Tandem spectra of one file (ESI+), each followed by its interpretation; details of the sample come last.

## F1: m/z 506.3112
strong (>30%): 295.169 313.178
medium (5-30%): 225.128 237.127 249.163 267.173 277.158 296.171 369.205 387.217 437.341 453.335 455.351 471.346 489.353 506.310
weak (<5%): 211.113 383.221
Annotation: The ion is C28H44NO7+. Some main peaks are unassigned, so the spectrum may be mixed. Eluted at 413 s.

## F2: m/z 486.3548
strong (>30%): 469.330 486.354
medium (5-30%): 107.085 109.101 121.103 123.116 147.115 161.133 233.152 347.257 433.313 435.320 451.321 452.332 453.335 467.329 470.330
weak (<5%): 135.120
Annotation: Tentative composition C30H48NO4+. Estimated probability 0.56. Eluted at 414 s.
Assigned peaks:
- 107.085 C8H11+
- 109.101 C8H13+
- 233.152 C15H21O2+
- 347.257 C22H35O3+ (C8H13NO lost)
- 433.313 C30H41O2+ (2 H2O + NH3 lost)
- 451.321 C30H43O3+ (H2O + NH3 lost)
- 469.330 C30H45O4+ (NH3 lost)
- 470.330 C29H44NO4+ (CH4 lost)
- 486.354 C30H48NO4+ precursor

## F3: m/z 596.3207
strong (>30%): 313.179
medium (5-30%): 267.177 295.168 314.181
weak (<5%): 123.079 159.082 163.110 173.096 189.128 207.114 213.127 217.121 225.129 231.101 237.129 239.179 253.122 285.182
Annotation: Tentative formulas, best first: C34H46NO8+ (score 0.20, explains 95%). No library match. Eluted at 417 s.

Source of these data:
Source given for the study: eudicotyledons
MS platform: Maxis II q-TOF
Preparation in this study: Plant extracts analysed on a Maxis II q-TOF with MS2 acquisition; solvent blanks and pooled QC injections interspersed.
Project: Various plant parts
Accession: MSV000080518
